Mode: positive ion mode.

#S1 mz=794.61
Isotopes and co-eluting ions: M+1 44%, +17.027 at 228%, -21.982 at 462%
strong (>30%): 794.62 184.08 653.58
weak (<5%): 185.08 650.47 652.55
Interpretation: Tentative composition C46H85NO7P+. This scan alone may not settle the call. RT 123 s.

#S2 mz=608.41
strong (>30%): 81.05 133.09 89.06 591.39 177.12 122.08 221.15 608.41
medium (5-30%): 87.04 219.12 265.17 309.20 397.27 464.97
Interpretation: Tentative composition C34H58NO8+. This spectrum alone may not be enough to confirm it. RT 124 s.

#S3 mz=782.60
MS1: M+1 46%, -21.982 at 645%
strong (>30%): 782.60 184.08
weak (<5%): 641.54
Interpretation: Tentative composition C45H85NO7P+. Another ion of the same compound would help confirm this. RT 110 s.

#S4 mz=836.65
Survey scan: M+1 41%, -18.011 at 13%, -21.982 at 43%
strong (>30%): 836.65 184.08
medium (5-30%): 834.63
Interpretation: Tentative composition C49H91NO7P+. This scan alone may not settle the call. RT 114 s.

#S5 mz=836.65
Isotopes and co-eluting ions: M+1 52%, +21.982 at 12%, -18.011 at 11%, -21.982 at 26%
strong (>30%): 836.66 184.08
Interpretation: Tentative composition C49H91NO7P+. This scan alone may not settle the call. RT 121 s.

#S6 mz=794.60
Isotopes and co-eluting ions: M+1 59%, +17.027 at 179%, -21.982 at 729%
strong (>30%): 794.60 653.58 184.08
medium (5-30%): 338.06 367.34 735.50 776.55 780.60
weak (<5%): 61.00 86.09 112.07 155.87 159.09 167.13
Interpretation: Tentative composition C46H85NO7P+. This scan alone may not settle the call. RT 111 s.

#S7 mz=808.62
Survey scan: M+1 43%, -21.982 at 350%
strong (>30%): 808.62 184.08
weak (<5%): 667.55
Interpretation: Tentative composition C45H88NNaO7P+. Another ion of the same compound would help confirm this. RT 110 s.

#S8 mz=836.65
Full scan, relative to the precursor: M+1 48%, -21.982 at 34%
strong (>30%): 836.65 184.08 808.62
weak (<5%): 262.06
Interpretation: Tentative composition C49H91NO7P+. This scan alone may not settle the call. RT 113 s.

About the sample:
Instrument: ABI Sciex 6600 TripleTOF
Sample: run type: pooled QC; material: Breast cancer cells; chromatography: Reversed phase; ACQUITY UPLC BEH Amide (100 x 2.1mm,1.7um); treatment: quality control; sample source: MCF-7 cell
Data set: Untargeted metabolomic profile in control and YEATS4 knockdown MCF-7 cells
